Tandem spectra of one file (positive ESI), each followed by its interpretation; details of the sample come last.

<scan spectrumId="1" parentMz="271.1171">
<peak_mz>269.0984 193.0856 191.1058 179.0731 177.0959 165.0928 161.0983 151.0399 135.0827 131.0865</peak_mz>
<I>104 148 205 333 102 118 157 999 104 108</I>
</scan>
Best ion formula, uncertain: C13H19O6+. Elutes at 1.7 min.

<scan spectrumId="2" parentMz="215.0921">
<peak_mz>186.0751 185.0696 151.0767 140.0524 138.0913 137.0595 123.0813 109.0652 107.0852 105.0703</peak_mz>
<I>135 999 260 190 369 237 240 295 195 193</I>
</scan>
Best ion formula, uncertain: C10H15O5+. This ion alone may not settle the call. Much of the strong signal is not assigned to this ion. Elutes at 2.4 min.

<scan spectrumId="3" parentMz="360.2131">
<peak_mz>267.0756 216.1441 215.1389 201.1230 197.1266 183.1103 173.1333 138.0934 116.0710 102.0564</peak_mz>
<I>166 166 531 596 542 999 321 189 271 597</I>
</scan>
Best ion formula, uncertain: C16H30N3O6+. A better scan would help confirm this. Elutes at 2.2 min.

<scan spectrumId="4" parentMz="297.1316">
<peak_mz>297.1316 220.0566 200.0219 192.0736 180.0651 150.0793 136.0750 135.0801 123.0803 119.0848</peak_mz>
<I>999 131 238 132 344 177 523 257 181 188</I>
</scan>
Precursor loses C6H10O5 to 135.0801. Low-mass fragments fit 123.0803 C8H11O+, 119.0848 C9H11+. Elutes at 1.6 min.

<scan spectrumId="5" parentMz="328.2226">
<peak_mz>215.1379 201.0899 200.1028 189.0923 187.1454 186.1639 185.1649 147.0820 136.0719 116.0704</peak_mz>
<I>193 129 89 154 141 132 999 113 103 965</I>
<assignment>"C10H19N2O3+" "" "C8H14N3O3+" "" "" "" "C10H21N2O+" "" "C3H10N3O3+" "C5H10NO2+"</assignment>
</scan>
Ion C16H30N3O4+, likely [M+H]+ of C16H29N3O4; structure open. Likely class: Carboxylic acids and derivatives. Elutes at 2.1 min.
Chance of each structure for C16H29N3O4 [M+H]+: 0.20 Ile-Val-Pro, CCC(C)C(N)C(=O)NC(C(=O)N1CCCC1C(=O)O)C(C)C | 0.13 Leu-Val-Pro, CC(C)CC(N)C(=O)NC(C(=O)N1CCCC1C(=O)O)C(C)C | 0.10 Val-Ile-Pro, CCC(C)C(NC(=O)C(N)C(C)C)C(=O)N1CCCC1C(=O)O | 0.08 Val-Leu-Pro, CC(C)CC(NC(=O)C(N)C(C)C)C(=O)N1CCCC1C(=O)O | 0.49 not listed

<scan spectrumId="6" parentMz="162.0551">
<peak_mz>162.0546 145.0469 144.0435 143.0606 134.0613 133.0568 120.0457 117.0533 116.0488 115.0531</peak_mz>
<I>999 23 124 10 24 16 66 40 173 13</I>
<assignment>"C9H8NO2+ precursor" "" "C9H6NO+ (H2O lost)" "" "" "" "" "" "C8H6N+ (CH2O2 lost)" ""</assignment>
</scan>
Ion C9H8NO2+, likely [M+H]+ of C9H7NO2; structure open. A better scan would help confirm this. Elutes at 1.1 min.
Chance of each structure for C9H7NO2 [M+H]+: 0.23 2,4-Quinolinediol, Oc1cc(O)c2ccccc2n1 | 0.04 3-(hydroxymethyl)indol-2-one, O=C1N=c2ccccc2=C1CO | 0.73 not listed

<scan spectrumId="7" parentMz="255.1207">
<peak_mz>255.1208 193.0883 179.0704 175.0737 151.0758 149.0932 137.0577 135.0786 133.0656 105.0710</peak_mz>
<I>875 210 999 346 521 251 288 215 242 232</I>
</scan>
Unknown. Elutes at 2.4 min.

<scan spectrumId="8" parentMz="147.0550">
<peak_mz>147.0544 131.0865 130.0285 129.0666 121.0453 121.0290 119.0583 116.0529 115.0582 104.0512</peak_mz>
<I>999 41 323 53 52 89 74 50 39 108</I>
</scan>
Ion C8H7N2O+, likely [M+H]+ of C8H6N2O; structure open. Elutes at 1.4 min.

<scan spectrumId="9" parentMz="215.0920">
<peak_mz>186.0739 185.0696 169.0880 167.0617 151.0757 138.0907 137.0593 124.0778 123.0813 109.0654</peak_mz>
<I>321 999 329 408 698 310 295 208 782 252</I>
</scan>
Best ion formula, uncertain: C10H15O5+. This ion alone may not settle the call. Elutes at 2.4 min.

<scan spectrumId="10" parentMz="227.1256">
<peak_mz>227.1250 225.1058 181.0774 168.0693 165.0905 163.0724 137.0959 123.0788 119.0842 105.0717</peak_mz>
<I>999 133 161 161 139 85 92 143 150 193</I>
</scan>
No annotation. Elutes at 2.2 min.

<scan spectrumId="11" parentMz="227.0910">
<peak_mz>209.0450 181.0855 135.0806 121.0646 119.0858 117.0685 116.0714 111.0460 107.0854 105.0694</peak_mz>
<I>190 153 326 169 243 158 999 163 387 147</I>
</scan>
The ion is C11H15O5+. Much of the strong signal is not assigned to this ion. Elutes at 1.2 min.

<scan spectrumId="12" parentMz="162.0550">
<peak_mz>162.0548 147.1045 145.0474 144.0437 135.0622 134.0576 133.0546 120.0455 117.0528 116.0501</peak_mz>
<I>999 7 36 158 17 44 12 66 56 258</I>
<assignment>"C9H8NO2+ precursor" "" "" "C9H6NO+ (H2O lost)" "" "" "" "" "" "C8H6N+ (CH2O2 lost)"</assignment>
</scan>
Ion C9H8NO2+, likely [M+H]+ of C9H7NO2; structure open. A better scan would help confirm this. Elutes at 1.2 min.
Chance of each structure for C9H7NO2 [M+H]+: 0.26 2,8-Quinolinediol, O=c1ccc2cccc(O)c2[nH]1 | 0.07 3-hydroxy-1H-quinolin-2-one, O=c1[nH]c2ccccc2cc1O | 0.04 2,4-Quinolinediol, Oc1cc(O)c2ccccc2n1 | 0.63 not listed

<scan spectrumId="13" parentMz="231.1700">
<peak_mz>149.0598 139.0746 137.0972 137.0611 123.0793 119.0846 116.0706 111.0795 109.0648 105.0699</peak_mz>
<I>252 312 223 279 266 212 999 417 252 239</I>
<assignment>"" "C8H11O2+ (C3H12N2O lost)" "" "" "" "C9H11+" "C5H10NO2+" "C7H11O+" "C7H9O+" "C8H9+"</assignment>
</scan>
Best ion formula, uncertain: C11H23N2O3+. A better scan would help confirm this. Elutes at 1.1 min.

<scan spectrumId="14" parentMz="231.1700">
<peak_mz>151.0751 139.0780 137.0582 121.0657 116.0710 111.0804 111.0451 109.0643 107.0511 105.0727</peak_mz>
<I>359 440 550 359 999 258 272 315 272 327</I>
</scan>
Best ion formula, uncertain: C11H23N2O3+. Much of the strong signal is not assigned to this ion. Elutes at 1.1 min.

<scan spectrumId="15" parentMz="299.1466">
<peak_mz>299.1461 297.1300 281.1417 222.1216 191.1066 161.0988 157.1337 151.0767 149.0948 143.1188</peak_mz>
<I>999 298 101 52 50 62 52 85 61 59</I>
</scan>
Best ion formula, uncertain: C13H24NaO6+. A better scan would help confirm this. Elutes at 2.3 min.

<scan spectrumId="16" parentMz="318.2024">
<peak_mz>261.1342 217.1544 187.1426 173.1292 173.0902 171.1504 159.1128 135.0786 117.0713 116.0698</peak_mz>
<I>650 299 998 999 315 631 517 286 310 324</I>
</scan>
Low-mass fragments fit 159.1128 C7H15N2O2+, 116.0698 C5H10NO2+. Elutes at 2.1 min.

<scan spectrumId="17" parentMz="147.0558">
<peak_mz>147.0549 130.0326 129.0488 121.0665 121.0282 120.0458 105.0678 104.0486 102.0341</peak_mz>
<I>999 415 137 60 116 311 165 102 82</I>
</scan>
The ion is C8H7N2O+. A better scan would help confirm this. Elutes at 1.4 min.

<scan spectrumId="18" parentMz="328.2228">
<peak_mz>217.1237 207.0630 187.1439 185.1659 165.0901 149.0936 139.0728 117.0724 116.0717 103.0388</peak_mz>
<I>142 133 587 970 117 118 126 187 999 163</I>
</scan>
Ion C16H30N3O4+, likely [M+H]+ of C16H29N3O4; structure open. Elutes at 2.1 min.

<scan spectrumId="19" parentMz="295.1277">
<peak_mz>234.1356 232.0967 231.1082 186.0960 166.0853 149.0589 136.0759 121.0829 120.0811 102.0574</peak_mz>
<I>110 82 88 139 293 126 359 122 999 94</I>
<assignment>"C13H18N2O2+•" "C13H14NO3+ (CH5NO2 lost)" "" "" "C9H12NO2+" "C9H9O2+" "C8H10NO+" "" "C8H10N+" ""</assignment>
</scan>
Ion C14H19N2O5+, likely [M+H]+ of C14H18N2O5; structure open. Elutes at 1.1 min.
Chance of each structure for C14H18N2O5 [M+H]+: 0.34 Glutamylphenylalanine, NC(CCC(=O)NC(Cc1ccccc1)C(=O)O)C(=O)O | 0.07 CC(=O)NC(CO)C(=O)NC(Cc1ccccc1)C(=O)O | 0.59 not listed

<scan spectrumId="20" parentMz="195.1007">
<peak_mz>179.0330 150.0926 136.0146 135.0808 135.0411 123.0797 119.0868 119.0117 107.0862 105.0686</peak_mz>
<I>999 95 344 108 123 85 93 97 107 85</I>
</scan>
Best ion formula, uncertain: C11H15O3+. Much of the strong signal is not assigned to this ion. Elutes at 2.0 min.

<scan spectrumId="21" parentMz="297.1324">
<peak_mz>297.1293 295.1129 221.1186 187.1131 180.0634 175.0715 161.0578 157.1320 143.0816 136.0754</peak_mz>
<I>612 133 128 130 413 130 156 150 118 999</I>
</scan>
Low-mass fragments fit 143.0816 C6H11N2O2+. Elutes at 1.7 min.

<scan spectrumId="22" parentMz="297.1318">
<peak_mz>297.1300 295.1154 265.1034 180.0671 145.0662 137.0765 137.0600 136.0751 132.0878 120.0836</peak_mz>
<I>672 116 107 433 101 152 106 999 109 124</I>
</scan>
Not annotated. Elutes at 1.5 min.

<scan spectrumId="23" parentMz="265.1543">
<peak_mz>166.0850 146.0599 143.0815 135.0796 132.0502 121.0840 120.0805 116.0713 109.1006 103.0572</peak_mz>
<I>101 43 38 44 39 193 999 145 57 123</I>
<assignment>"" "C9H8NO+" "" "C9H11O+" "" "" "C8H10N+" "C5H10NO2+" "C8H13+" ""</assignment>
</scan>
Ion C14H21N2O3+, likely [M+H]+ of C14H20N2O3; structure open. A better scan would help confirm this. Elutes at 2.2 min.

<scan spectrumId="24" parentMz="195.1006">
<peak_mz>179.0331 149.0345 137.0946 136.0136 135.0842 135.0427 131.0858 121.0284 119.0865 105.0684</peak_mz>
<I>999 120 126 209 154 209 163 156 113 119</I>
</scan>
The ion is C11H15O3+. A better scan would help confirm this. Much of the strong signal is not assigned to this ion. Elutes at 2.0 min.

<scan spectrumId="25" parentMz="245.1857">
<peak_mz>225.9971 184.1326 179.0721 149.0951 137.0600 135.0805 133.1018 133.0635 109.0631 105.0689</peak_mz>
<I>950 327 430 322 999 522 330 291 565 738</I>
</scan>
Not annotated. Elutes at 2.3 min.

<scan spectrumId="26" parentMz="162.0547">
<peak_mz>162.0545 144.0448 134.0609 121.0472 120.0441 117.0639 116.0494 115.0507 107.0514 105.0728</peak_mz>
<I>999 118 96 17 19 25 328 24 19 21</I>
<assignment>"C9H8NO2+ precursor" "C9H6NO+ (H2O lost)" "C8H8NO+ (CO lost)" "" "C7H6NO+ (C2H2O lost)" "" "C8H6N+ (CH2O2 lost)" "" "" ""</assignment>
</scan>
Ion C9H8NO2+, likely [M+H]+ of C9H7NO2; structure open. A better scan would help confirm this. Elutes at 1.1 min.
Chance of each structure for C9H7NO2 [M+H]+: 0.23 2,4-Quinolinediol, Oc1cc(O)c2ccccc2n1 | 0.04 3-(hydroxymethyl)indol-2-one, O=C1N=c2ccccc2=C1CO | 0.73 not listed

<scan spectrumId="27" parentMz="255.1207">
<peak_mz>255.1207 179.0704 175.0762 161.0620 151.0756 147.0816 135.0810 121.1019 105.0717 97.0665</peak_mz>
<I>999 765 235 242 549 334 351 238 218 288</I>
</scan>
Unassigned. Elutes at 2.3 min.

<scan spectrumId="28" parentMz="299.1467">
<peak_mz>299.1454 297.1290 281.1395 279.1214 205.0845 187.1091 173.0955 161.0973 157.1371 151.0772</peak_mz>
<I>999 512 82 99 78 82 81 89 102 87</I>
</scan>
Best ion formula, uncertain: C13H24NaO6+. A better scan would help confirm this. Elutes at 2.2 min.

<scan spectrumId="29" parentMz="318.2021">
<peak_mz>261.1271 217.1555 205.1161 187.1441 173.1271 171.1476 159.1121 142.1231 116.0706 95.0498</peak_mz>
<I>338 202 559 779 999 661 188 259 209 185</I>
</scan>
Low-mass fragments fit 142.1231 C8H16NO+, 116.0706 C5H10NO2+, 95.0498 C6H7O+. Elutes at 2.1 min.

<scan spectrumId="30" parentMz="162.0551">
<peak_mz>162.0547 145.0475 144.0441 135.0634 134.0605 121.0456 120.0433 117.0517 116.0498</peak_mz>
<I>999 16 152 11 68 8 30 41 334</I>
<assignment>"C9H8NO2+ precursor" "" "C9H6NO+ (H2O lost)" "" "C8H8NO+ (CO lost)" "" "C7H6NO+ (C2H2O lost)" "" "C8H6N+ (CH2O2 lost)"</assignment>
</scan>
Likely 2,4-Quinolinediol, Oc1cc(O)c2ccccc2n1 (C9H7NO2, [M+H]+). Likely class: Quinolines and derivatives. Elutes at 1.3 min.
Chance of each structure for C9H7NO2 [M+H]+: 0.80 2,4-Quinolinediol, Oc1cc(O)c2ccccc2n1 | 0.20 not listed

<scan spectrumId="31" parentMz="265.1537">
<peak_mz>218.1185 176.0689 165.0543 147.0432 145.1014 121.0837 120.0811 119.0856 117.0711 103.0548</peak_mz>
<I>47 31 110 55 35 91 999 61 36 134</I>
<assignment>"" "" "C9H9O3+" "C9H7O2+" "" "" "C8H10N+" "C9H11+" "" "C8H7+"</assignment>
</scan>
Ion C14H21N2O3+, likely [M+H]+ of C14H20N2O3; structure open. Elutes at 1.3 min.

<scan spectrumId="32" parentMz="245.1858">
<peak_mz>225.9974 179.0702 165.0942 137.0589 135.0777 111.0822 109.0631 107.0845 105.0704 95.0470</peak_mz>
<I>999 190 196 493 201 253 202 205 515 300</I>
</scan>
Best ion formula, uncertain: C12H25N2O3+. Much of the strong signal is not assigned to this ion. Elutes at 2.3 min.

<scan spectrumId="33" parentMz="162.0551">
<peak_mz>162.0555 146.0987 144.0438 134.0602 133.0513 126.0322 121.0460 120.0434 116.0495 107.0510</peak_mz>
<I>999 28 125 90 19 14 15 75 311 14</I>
<assignment>"C9H8NO2+ precursor" "" "C9H6NO+ (H2O lost)" "C8H8NO+ (CO lost)" "" "" "" "C7H6NO+ (C2H2O lost)" "C8H6N+ (CH2O2 lost)" ""</assignment>
</scan>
Ion C9H8NO2+, likely [M+H]+ of C9H7NO2; structure open. A better scan would help confirm this. Elutes at 1.1 min.
Chance of each structure for C9H7NO2 [M+H]+: 0.23 2,4-Quinolinediol, Oc1cc(O)c2ccccc2n1 | 0.04 3-(hydroxymethyl)indol-2-one, O=C1N=c2ccccc2=C1CO | 0.73 not listed

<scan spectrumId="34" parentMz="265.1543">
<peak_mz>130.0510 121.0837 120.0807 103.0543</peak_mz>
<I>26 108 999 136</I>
<assignment>"" "" "C8H10N+" "C8H7+"</assignment>
</scan>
[M+H]+ of C14H20N2O3; a weak lead is Phenylalanylvaline, CC(C)C(NC(=O)C(N)Cc1ccccc1)C(=O)O or something close to it. Elutes at 1.6 min.
Chance of each structure for C14H20N2O3 [M+H]+: 0.66 Phenylalanylvaline, CC(C)C(NC(=O)C(N)Cc1ccccc1)C(=O)O | 0.34 not listed

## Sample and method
Species: Atta texana
Instrument: maXis
Extract: dichloromethane-methanol (2:1)
Method: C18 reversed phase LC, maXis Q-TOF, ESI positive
Setting: fungus garden layer A
Material: fungus garden
Project: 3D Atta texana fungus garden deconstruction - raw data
